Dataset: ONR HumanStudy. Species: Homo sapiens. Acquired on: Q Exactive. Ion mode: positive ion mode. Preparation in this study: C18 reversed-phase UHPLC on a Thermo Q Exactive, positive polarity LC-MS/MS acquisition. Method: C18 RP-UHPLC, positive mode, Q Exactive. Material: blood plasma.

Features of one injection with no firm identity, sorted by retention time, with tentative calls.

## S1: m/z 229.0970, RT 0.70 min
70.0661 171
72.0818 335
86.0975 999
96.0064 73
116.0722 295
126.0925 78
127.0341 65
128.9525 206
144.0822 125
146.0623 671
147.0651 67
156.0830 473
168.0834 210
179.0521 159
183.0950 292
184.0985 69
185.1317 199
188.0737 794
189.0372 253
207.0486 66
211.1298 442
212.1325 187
Low-mass fragments fit 70.0661 C4H8N+. Commonly read as 70.0661 (proline immonium), though other structures fit. Formula: undetermined. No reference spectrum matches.

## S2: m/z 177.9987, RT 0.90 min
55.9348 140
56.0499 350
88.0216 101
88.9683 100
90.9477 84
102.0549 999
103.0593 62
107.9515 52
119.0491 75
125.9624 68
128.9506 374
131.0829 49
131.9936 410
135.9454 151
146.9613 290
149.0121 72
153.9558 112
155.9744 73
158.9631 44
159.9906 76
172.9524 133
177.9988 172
Losses from the precursor: CH2O2 to 131.9936. Formula: undetermined. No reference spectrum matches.

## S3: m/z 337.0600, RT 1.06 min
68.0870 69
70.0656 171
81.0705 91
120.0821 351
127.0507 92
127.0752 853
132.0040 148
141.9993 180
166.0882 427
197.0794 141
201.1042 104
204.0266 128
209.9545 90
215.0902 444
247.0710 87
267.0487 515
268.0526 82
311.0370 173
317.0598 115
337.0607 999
Low-mass fragments fit 81.0705 C6H9+, 70.0656 C4H8N+. Commonly read as 70.0656 (proline immonium), though other structures fit. Formula: undetermined. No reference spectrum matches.

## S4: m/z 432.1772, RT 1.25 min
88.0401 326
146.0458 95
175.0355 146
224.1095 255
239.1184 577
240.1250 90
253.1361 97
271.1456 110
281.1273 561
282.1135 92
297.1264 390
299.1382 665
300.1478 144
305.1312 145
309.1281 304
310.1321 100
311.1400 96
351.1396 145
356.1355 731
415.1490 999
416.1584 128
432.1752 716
Losses from the precursor: NH3 to 415.1490. Low-mass fragments fit 88.0401 C3H6NO2+. Formula: undetermined. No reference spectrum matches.

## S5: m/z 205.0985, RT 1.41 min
60.0447 681 C2H6NO+ (loss of C9H7NO)
72.0450 43 C3H6NO+ (loss of C8H7NO)
84.9604 162
85.0289 44 C4H5O2+ (loss of C7H8N2)
86.0604 54 C4H8NO+ (loss of C7H5NO)
90.9481 90
116.0540 133
128.9508 195
130.0509 52
141.9788 53
144.0819 89
146.0599 762 C9H8NO+ (loss of C2H5NO)
146.9624 91
159.0930 55
163.0043 130
163.9402 260
164.0475 158
175.0331 94
178.0521 92
181.9507 197
188.0706 999 C11H10NO2+ (loss of NH3)
189.0764 127
[M+H]+ of C11H12N2O2; best candidate, uncertain: Tryptophan, NC(Cc1c[nH]c2ccccc12)C(=O)O. (p = 0.62).
Ranked candidates for C11H12N2O2 [M+H]+: Tryptophan, NC(Cc1c[nH]c2ccccc12)C(=O)O 0.62; 2-(1H-indol-3-ylmethylamino)acetic acid, O=C(O)CNCc1c[nH]c2ccccc12 0.03; not listed 0.35

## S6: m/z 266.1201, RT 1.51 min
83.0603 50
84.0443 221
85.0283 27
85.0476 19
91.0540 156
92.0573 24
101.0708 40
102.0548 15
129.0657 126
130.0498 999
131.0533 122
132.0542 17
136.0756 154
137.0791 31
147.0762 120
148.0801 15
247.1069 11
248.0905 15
Tentative composition C13H17N2O4+. What was isolated is the M+1 isotope of that ion. (p = 0.51)

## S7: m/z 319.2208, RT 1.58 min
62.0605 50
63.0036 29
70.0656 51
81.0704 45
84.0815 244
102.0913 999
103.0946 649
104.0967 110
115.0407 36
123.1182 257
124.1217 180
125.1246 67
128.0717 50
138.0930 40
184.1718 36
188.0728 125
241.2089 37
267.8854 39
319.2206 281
Low-mass fragments fit 84.0815 C5H10N+, 70.0656 C4H8N+. Commonly read as 84.0815 (lysine or pipecolate immonium), though other structures fit. Formula: undetermined. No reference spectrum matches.

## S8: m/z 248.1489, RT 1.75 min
56.0499 876
60.0452 73
72.0449 38
81.0703 43 C6H9+ (loss of C5H13NO5)
86.0607 36
88.0393 708
89.0432 41
95.0859 111 C7H11+ (loss of C4H11NO5)
102.0548 246
106.0863 279
124.0882 154
130.0511 49
140.1085 67
142.1236 66
142.9036 38
185.9300 189
203.9380 522
204.1232 417 C9H18NO4+ (loss of C2H4O)
208.9438 602
226.9540 999
230.1422 213
248.1491 270 C11H22NO5+ precursor
Tentative composition C11H22NO5+. The call may need more than this one scan. (p = 0.56)

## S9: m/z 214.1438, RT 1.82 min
72.0813 87 C4H10N+ (loss of C7H10O3)
74.0971 236 C4H12N+ (loss of C7H8O3)
82.0655 96 C5H8N+ (loss of C6H12O3)
84.0444 383 C4H6NO+ (loss of C7H14O2)
86.0605 103 C4H8NO+ (loss of C7H12O2)
86.0971 76 C5H12N+ (loss of C6H8O3)
88.0764 339 C4H10NO+ (loss of C7H10O2)
98.0610 82 C5H8NO+ (loss of C6H12O2)
108.0448 186 C6H6NO+ (loss of C5H14O2)
116.0539 76
126.0560 93
126.0925 270
128.1081 92
133.1025 79
140.0720 206
145.1354 241
149.9416 118
158.0808 999 C7H12NO3+ (loss of C4H8)
192.9506 119
198.0974 103
198.1121 514 C10H16NO3+ (loss of CH4)
214.1434 681 C11H20NO3+ precursor
C11H20NO3+; most likely C11H19NO3 as [M+H]+. No structure assigned. (p = 0.76)

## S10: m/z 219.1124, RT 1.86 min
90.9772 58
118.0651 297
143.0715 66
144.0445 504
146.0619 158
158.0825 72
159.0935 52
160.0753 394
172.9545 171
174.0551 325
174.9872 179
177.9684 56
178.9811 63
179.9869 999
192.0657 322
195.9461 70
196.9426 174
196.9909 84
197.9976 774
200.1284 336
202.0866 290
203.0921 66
C12H15N2O2+; most likely C12H14N2O2 as [M+H]+. No structure assigned. Some main peaks are unassigned, so the spectrum may be mixed.

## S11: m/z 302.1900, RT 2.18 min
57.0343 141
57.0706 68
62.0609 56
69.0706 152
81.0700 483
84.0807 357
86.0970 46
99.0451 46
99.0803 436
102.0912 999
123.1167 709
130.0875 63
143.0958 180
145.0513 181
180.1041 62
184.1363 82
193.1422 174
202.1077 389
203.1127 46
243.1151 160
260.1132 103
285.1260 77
Low-mass fragments fit 123.1167 C9H15+, 84.0807 C5H10N+, 81.0700 C6H9+, 69.0706 C5H9+, 62.0609 C2H8NO+, 57.0706 C4H9+, 57.0343 C3H5O+. Commonly read as 84.0807 (lysine or pipecolate immonium), though other structures fit. Formula: undetermined. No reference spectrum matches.

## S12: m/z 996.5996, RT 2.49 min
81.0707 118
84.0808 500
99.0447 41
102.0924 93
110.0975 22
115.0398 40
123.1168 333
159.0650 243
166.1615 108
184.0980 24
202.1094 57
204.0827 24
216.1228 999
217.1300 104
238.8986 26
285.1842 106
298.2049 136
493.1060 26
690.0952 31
Low-mass fragments fit 123.1168 C9H15+, 84.0808 C5H10N+, 81.0707 C6H9+. Commonly read as 84.0808 (lysine or pipecolate immonium), though other structures fit. Formula: undetermined. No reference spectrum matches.

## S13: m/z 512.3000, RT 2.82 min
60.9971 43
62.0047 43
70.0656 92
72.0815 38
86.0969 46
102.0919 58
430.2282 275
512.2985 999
Low-mass fragments fit 102.0919 C5H12NO+, 86.0969 C5H12N+, 72.0815 C4H10N+, 70.0656 C4H8N+. Commonly read as 86.0969 (leucine or isoleucine immonium), 70.0656 (proline immonium), though other structures fit. Formula: undetermined. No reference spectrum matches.

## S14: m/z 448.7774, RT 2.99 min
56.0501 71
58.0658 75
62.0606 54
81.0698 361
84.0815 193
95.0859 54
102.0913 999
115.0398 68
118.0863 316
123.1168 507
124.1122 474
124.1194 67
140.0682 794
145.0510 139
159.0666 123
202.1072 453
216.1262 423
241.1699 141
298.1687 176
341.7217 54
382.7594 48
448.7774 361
Low-mass fragments fit 124.1122 C8H14N+, 123.1168 C9H15+, 118.0863 C5H12NO2+, 115.0398 C5H7O3+, 95.0859 C7H11+, 84.0815 C5H10N+, 81.0698 C6H9+, 62.0606 C2H8NO+, 58.0658 C3H8N+, 56.0501 C3H6N+. Commonly read as 84.0815 (lysine or pipecolate immonium), though other structures fit. Formula: undetermined. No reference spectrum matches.

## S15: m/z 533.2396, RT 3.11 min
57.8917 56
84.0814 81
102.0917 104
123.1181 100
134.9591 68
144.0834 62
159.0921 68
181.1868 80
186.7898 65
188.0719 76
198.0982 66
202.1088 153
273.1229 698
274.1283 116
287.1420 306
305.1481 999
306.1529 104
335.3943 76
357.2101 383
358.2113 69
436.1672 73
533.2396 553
Losses from the precursor: C6H8O6 to 357.2101. Low-mass fragments fit 102.0917 C5H12NO+, 84.0814 C5H10N+. Formula: undetermined. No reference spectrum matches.

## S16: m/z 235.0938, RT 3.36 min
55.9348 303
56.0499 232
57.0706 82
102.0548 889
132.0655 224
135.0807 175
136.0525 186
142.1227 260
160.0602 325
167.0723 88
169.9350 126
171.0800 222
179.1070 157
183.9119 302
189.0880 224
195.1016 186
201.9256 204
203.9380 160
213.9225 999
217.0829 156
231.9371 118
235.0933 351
Ion formula C8H15N2O6+; adduct and structure open.

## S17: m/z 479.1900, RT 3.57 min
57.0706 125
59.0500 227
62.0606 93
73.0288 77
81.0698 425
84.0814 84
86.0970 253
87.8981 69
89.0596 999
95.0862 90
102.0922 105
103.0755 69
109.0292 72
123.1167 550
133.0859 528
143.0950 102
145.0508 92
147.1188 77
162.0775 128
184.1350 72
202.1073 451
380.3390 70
Low-mass fragments fit 123.1167 C9H15+, 109.0292 C6H5O2+, 103.0755 C5H11O2+, 102.0922 C5H12NO+, 95.0862 C7H11+, 89.0596 C4H9O2+, 86.0970 C5H12N+, 84.0814 C5H10N+, 81.0698 C6H9+, 73.0288 C3H5O2+, 62.0606 C2H8NO+, 59.0500 C3H7O+, 57.0706 C4H9+. Commonly read as 89.0596 (polyethylene glycol unit), though other structures fit. Formula: undetermined. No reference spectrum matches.

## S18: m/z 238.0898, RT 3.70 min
57.0706 53 C4H9+ (loss of C8H7NO2S)
59.0495 257 C3H7O+ (loss of C9H9NOS)
69.0704 16 C5H9+ (loss of C7H7NO2S)
71.0859 16 C5H11+ (loss of C7H5NO2S)
81.0704 21 C6H9+ (loss of C6H7NO2S)
83.0861 18 C6H11+ (loss of C6H5NO2S)
87.0445 27 C4H7O2+ (loss of C8H9NS)
89.0604 39
95.0862 26 C7H11+ (loss of C5H5NO2S)
105.0334 314 C7H5O+ (loss of C5H11NOS)
109.1022 21
121.1020 22 C9H13+ (loss of C3H3NO2S)
123.0811 41 C8H11O+ (loss of C4H5NOS)
163.0752 295 C10H11O2+ (loss of C2H5NS)
163.1133 21
165.0563 16
172.0991 52
179.1084 17
214.9239 18
220.0808 16
221.1566 21
238.0892 999 C12H16NO2S+ precursor
Tentative composition C12H16NO2S+. The call may need more than this one scan. (p = 0.55)

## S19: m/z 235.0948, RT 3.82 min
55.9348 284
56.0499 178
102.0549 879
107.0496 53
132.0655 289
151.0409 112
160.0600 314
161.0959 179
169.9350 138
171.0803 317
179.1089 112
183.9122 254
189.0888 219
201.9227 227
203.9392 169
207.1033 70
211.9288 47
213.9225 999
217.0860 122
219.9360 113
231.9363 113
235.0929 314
Tentative composition C13H15O4+. The call may need more than this one scan. Some main peaks are unassigned, so the spectrum may be mixed.

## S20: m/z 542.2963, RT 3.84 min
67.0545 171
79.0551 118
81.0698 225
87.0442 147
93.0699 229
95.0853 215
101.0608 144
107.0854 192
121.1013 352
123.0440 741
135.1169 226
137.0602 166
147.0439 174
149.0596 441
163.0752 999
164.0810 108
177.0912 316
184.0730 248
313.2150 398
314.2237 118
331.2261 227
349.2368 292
Low-mass fragments fit 135.1169 C10H15+, 121.1013 C9H13+, 107.0854 C8H11+, 95.0853 C7H11+, 93.0699 C7H9+, 87.0442 C4H7O2+, 81.0698 C6H9+, 79.0551 C6H7+, 67.0545 C5H7+. Tentative formulas, best first: C27H44NO10+ (96% of fragment height). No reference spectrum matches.

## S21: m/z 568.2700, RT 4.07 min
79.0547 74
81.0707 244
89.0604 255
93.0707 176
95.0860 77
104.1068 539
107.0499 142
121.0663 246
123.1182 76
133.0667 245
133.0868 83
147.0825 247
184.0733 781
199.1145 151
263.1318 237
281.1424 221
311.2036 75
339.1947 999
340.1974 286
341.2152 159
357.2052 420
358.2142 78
Low-mass fragments fit 133.0868 C6H13O3+, 107.0499 C7H7O+, 104.1068 C5H14NO+, 95.0860 C7H11+, 93.0707 C7H9+, 89.0604 C4H9O2+, 81.0707 C6H9+, 79.0547 C6H7+. Commonly read as 104.1068 (choline), 89.0604 (polyethylene glycol unit), though other structures fit. Formula: undetermined. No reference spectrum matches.

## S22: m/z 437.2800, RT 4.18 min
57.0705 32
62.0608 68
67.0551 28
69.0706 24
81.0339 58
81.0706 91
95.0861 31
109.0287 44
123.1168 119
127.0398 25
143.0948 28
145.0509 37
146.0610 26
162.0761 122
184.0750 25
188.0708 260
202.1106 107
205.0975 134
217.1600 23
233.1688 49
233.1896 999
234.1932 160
Low-mass fragments fit 123.1168 C9H15+, 81.0706 C6H9+, 81.0339 C5H5O+, 62.0608 C2H8NO+. Formula: undetermined. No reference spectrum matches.
